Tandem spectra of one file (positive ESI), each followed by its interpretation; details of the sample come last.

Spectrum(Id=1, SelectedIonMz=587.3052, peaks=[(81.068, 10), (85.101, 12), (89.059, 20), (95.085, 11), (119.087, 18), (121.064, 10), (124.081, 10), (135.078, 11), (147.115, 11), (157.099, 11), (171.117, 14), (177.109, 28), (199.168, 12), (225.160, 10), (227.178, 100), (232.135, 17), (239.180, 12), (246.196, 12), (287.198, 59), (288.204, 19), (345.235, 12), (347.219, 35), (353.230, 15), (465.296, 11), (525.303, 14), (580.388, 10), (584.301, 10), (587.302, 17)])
Tentative composition C29H47O12+. This scan alone may not settle the call. (p = 0.74). It comes off at 5.8 min.
Fragment ions: 587.302: C29H47O12+ (precursor); 525.303: C28H45O9+ loss of CH2O3; 353.230: C20H33O5+; 347.219: C21H31O4+; 246.196: C17H26O+•; 239.180: C18H23+; 227.178: C17H23+; 171.117: C13H15+; 121.064: C8H9O+; 95.085: C7H11+; 89.059: C4H9O2+; 85.101: C6H13+

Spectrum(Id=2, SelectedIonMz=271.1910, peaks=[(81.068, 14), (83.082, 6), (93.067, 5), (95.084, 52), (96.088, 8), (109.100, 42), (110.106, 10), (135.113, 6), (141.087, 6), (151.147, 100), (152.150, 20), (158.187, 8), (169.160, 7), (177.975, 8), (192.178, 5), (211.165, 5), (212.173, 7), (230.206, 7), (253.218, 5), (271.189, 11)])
Tentative composition C15H27O4+. This scan alone may not settle the call. It comes off at 5.8 min.

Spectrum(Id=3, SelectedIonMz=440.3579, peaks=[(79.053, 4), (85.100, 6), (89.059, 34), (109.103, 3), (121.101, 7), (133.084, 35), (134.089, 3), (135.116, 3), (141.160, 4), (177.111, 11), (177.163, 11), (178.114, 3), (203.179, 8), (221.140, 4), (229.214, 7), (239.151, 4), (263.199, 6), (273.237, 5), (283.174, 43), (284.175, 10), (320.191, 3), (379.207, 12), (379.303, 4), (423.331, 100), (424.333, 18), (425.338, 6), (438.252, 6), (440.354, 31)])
Tentatively CCCCCCCCCCOCCOCCOCCOCCOCCOCCO or a related isomer (C22H46O7, [M+NH4]+). Class: Organooxygen compounds. (p = 0.61). It comes off at 5.9 min.
Fragment ions: 440.354: C22H50NO7+ (precursor); 423.331: C22H47O7+ loss of NH3; 379.303: C20H43O6+ loss of C2H7NO; 283.174: C12H27O7+; 203.179: C15H23+; 177.163: C13H21+; 121.101: C9H13+; 89.059: C4H9O2+; 85.100: C6H13+
Chance of each structure for C22H46O7 [M+NH4]+: CCCCCCCCCCOCCOCCOCCOCCOCCOCCO: 61%; CC(C)CCCCCCCOCCOCCOCCOCCOCCOCCO: 5%; CCCCCC(CCC)COCCOCCOCCOCCOCCOCCO: 3%; other: 31%

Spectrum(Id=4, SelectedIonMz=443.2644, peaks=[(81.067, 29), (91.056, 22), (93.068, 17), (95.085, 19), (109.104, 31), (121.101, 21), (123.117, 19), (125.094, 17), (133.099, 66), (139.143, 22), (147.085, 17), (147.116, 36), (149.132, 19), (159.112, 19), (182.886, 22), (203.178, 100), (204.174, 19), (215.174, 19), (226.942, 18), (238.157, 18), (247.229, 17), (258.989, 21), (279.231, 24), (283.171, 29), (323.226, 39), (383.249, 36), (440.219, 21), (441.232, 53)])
Tentative composition C23H39O8+. Much of the strong signal is not assigned to this ion. It comes off at 5.8 min.

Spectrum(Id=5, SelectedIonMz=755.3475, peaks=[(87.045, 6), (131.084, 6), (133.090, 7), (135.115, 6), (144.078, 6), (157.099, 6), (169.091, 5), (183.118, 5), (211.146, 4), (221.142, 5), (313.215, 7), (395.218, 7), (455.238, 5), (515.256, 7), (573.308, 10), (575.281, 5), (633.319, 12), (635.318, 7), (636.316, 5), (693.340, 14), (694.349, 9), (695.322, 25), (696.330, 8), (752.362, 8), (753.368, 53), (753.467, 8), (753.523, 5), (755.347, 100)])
Tentative composition C35H56NaO16+. Another ion of the same compound would help confirm this. It comes off at 5.8 min.

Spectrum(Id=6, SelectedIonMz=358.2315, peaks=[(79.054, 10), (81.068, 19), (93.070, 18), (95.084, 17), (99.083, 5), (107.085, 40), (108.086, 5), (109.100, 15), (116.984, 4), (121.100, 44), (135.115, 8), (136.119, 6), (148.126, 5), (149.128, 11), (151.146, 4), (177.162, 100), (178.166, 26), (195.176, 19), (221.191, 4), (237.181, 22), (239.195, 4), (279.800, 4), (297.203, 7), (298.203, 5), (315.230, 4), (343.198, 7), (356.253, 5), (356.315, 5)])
Low-mass fragments fit 149.128 C6H17N2O2+, 107.085 C8H11+, 93.070 C7H9+, 79.054 C6H7+. It comes off at 5.7 min.

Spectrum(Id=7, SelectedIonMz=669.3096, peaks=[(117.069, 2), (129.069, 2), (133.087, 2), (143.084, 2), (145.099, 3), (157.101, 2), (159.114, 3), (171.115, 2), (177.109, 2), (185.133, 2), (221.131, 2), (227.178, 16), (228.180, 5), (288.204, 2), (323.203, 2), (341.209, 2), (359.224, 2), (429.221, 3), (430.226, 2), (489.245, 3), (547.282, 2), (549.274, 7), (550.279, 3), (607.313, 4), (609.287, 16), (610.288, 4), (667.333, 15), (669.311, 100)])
Tentative composition C31H50NaO14+. (p = 0.71). It comes off at 5.7 min.
Fragment ions: 669.311: C31H50NaO14+ (precursor); 609.287: C29H46NaO12+ loss of C2H4O2; 489.245: C25H38NaO8+; 429.221: C23H34NaO6+; 227.178: C17H23+; 221.131: C17H17+; 185.133: C14H17+; 157.101: C12H13+; 129.069: C10H9+; 117.069: C9H9+

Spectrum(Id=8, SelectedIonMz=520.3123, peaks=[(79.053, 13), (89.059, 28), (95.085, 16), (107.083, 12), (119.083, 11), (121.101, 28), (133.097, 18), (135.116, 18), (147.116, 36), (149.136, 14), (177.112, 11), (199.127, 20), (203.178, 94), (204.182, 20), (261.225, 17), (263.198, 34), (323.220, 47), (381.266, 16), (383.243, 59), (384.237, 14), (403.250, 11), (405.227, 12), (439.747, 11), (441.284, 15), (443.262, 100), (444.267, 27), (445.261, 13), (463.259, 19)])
Low-mass fragments fit 147.116 C11H15+, 133.097 C5H13N2O2+, 121.101 C9H13+, 95.085 C7H11+, 89.059 C4H9O2+, 79.053 C6H7+. Often a marker: 89.059 (polyethylene glycol unit); isomers are possible. It comes off at 5.8 min.

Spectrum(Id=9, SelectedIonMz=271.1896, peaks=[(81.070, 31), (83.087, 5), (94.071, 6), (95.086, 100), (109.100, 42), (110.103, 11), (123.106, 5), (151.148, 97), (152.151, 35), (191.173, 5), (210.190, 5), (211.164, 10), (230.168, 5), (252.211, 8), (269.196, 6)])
Tentative composition C15H27O4+. This scan alone may not settle the call. (p = 0.86). It comes off at 5.8 min.
Fragment ions: 151.148: C11H19+; 95.086: C7H11+; 81.070: C6H9+

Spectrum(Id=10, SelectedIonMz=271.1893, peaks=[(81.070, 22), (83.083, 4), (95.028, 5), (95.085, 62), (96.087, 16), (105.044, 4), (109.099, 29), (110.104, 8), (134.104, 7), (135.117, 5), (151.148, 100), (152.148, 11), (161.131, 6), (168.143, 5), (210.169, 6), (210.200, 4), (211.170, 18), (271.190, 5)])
Tentative composition C15H27O4+. This scan alone may not settle the call. (p = 0.81). It comes off at 5.8 min.
Fragment ions: 271.190: C15H27O4+ (precursor); 151.148: C11H19+; 135.117: C10H15+; 95.085: C7H11+; 81.070: C6H9+

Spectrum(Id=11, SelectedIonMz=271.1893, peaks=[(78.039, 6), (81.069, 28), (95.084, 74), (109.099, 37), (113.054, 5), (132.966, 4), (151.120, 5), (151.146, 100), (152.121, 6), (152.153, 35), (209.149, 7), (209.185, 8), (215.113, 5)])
Tentative composition C15H27O4+. This scan alone may not settle the call. Much of the strong signal is not assigned to this ion. It comes off at 5.8 min.

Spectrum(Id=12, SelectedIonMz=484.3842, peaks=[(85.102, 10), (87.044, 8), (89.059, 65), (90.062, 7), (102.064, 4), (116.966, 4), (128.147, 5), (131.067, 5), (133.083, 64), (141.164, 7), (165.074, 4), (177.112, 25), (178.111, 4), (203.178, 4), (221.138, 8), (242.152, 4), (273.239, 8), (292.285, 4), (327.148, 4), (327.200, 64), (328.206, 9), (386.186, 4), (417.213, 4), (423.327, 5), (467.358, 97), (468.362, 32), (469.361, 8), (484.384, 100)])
Tentatively CCCCCCCCCCOCCOCCOCCOCCOCCOCCOCCO or a related isomer (C24H50O8, [M+NH4]+). Class: Organooxygen compounds. (p = 0.56). It comes off at 5.9 min.
Fragment ions: 484.384: C24H54NO8+ (precursor); 467.358: C24H51O8+ loss of NH3; 327.200: C14H31O8+; 221.138: C10H21O5+; 203.178: C15H23+; 165.074: C6H13O5+; 141.164: C10H21+; 89.059: C4H9O2+; 87.044: C4H7O2+; 85.102: C6H13+
Chance of each structure for C24H50O8 [M+NH4]+: CCCCCCCCCCOCCOCCOCCOCCOCCOCCOCCO: 56%; CC(C)CCCCCCCOCCOCCOCCOCCOCCOCCOCCO: 6%; other: 38%

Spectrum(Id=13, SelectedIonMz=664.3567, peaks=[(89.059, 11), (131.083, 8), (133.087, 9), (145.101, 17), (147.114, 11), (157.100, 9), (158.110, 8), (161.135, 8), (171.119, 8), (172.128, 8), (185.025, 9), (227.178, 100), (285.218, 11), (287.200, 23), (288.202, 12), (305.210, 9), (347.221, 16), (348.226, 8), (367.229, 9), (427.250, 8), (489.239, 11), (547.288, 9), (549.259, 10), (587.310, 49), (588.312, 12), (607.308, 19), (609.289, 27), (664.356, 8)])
Tentative composition C31H54NO14+. Another ion of the same compound would help confirm this. (p = 0.58). It comes off at 5.7 min.
Fragment ions: 664.356: C31H54NO14+ (precursor); 547.288: C30H43O9+; 347.221: C21H31O4+; 305.210: C19H29O3+; 287.200: C19H27O2+; 227.178: C17H23+; 145.101: C11H13+; 89.059: C4H9O2+

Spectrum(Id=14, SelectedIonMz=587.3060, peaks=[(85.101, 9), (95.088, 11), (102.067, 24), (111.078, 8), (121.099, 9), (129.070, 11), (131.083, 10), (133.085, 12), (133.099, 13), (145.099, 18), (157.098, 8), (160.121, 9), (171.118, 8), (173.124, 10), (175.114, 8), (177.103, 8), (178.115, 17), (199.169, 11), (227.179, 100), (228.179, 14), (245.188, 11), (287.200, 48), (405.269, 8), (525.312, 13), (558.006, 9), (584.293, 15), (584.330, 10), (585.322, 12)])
Tentative composition C29H47O12+. (p = 0.76). It comes off at 5.7 min.
Fragment ions: 287.200: C19H27O2+; 245.188: C17H25O+; 227.179: C17H23+; 199.169: C12H23O2+; 133.085: C6H13O3+; 129.070: C10H9+; 85.101: C6H13+

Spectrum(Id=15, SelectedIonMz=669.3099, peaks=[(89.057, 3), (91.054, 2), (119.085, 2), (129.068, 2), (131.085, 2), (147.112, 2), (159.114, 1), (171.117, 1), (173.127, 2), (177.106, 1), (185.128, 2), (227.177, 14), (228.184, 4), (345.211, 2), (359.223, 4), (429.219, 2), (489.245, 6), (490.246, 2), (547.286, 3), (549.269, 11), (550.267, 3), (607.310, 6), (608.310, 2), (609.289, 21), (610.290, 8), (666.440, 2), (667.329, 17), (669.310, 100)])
Tentative composition C31H50NaO14+. (p = 0.71). It comes off at 5.8 min.
Fragment ions: 669.310: C31H50NaO14+ (precursor); 607.310: C30H48NaO11+ loss of CH2O3; 547.286: C28H44NaO9+; 489.245: C25H38NaO8+; 359.223: C22H31O4+; 171.117: C13H15+; 131.085: C10H11+; 119.085: C9H11+; 91.054: C7H7+

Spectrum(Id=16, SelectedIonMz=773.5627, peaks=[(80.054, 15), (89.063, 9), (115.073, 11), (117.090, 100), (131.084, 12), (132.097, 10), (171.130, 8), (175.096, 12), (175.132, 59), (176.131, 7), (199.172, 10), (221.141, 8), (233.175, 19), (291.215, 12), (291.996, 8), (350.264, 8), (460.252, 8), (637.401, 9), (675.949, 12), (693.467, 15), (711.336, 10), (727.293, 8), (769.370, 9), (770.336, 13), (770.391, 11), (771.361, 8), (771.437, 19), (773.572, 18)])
Tentative composition C39H81O14+. This scan alone may not settle the call. It comes off at 5.8 min.

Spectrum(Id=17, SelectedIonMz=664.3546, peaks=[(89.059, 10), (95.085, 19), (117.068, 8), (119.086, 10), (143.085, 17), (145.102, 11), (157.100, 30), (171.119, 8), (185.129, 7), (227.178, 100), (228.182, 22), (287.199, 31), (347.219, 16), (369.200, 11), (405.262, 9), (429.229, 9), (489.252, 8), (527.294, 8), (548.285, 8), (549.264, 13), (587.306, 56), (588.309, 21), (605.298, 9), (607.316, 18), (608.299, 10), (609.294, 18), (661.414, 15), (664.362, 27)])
Tentative composition C31H54NO14+. Another ion of the same compound would help confirm this. (p = 0.74). It comes off at 5.8 min.
Fragment ions: 608.299: C28H48O14+•; 607.316: C28H49NO13+•; 587.306: C29H47O12+ loss of C2H7NO2; 548.285: C29H42NO9+; 489.252: C20H41O13+; 405.262: C24H37O5+; 347.219: C21H31O4+; 287.199: C19H27O2+; 227.178: C17H23+; 145.102: C11H13+; 143.085: C11H11+; 119.086: C9H11+; 95.085: C7H11+; 89.059: C4H9O2+

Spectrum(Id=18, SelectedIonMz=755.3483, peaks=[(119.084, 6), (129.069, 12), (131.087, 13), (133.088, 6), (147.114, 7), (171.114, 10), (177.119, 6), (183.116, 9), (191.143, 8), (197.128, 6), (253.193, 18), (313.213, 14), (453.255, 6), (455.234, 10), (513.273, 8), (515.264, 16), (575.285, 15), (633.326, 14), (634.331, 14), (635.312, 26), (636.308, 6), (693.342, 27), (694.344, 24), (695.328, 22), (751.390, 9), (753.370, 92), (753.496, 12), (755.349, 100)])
Tentative composition C35H56NaO16+. Another ion of the same compound would help confirm this. It comes off at 5.8 min.

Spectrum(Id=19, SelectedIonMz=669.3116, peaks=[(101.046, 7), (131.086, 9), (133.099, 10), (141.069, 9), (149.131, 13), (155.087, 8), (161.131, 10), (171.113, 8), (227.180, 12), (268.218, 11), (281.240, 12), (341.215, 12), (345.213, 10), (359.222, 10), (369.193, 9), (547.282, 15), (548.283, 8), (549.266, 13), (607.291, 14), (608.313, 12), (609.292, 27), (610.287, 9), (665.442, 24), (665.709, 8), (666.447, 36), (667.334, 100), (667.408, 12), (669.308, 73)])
Tentative composition C31H50NaO14+. This scan alone may not settle the call. It comes off at 5.8 min.

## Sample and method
Organism: Homo sapiens
MS platform: maXis impact HD
Study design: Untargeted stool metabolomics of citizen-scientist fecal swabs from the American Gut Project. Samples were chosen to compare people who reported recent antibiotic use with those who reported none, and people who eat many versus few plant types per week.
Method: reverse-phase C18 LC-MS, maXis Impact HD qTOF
Extract: 90% ethanol-water
Material: stool (fecal swab)
Study: American Gut Phase 1 - Metabolomics
Keywords: human, stool, fecal, metabolome
Accession: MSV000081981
